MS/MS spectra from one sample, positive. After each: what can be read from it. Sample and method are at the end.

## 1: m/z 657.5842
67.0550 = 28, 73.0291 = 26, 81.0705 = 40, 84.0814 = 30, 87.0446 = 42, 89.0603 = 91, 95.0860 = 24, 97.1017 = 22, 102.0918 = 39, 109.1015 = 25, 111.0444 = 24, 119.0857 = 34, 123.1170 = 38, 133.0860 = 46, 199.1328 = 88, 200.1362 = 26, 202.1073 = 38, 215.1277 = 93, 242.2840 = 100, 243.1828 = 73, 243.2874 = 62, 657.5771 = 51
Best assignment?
Fragments with one fitting formula: 111.0444 C6H7O2+, 109.1015 C8H13+, 102.0918 C5H12NO+, 97.1017 C7H13+, 95.0860 C7H11+, 89.0603 C4H9O2+, 87.0446 C4H7O2+, 84.0814 C5H10N+, 81.0705 C6H9+, 73.0291 C3H5O2+, 67.0550 C5H7+. CE 25.

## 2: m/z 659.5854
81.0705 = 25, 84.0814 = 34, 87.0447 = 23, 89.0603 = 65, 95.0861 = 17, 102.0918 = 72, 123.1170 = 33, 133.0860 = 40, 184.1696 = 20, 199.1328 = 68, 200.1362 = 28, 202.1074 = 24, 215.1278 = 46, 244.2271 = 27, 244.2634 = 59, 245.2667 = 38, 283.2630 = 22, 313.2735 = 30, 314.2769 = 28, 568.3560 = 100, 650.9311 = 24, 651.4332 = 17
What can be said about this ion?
Fragments with one fitting formula: 102.0918 C5H12NO+, 95.0861 C7H11+, 89.0603 C4H9O2+, 87.0447 C4H7O2+, 84.0814 C5H10N+, 81.0705 C6H9+. CE 25.

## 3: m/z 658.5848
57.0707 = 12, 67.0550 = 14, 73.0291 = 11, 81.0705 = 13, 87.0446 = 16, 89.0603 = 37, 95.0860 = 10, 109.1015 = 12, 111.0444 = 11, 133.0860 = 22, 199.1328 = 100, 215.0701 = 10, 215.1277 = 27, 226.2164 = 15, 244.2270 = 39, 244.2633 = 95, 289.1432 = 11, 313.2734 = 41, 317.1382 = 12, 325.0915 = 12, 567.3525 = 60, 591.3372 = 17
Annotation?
Fragments with one fitting formula: 111.0444 C6H7O2+, 109.1015 C8H13+, 95.0860 C7H11+, 89.0603 C4H9O2+, 87.0446 C4H7O2+, 81.0705 C6H9+, 73.0291 C3H5O2+, 67.0550 C5H7+, 57.0707 C4H9+. CE 25.

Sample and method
Organism or sample type: Mus musculus
Acquired on: Thermo Q Exactive Plus Orbitrap
Sample: treatment: vehicle (PBS); material: liver; time: 12 weeks; chromatography: None (Direct infusion); sample source: Liver; condition: PBS
Data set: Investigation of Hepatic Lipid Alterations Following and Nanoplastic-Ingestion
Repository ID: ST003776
